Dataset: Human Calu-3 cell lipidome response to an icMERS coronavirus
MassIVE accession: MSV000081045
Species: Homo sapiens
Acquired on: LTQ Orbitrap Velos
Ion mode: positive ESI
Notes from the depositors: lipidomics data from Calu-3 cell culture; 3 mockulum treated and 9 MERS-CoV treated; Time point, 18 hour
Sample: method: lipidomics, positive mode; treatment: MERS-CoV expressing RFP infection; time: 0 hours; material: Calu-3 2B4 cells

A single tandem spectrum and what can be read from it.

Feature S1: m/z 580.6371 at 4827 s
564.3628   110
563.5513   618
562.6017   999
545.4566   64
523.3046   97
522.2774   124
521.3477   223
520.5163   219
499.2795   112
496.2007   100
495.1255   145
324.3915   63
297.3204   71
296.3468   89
Tentative composition C39H82NO+.
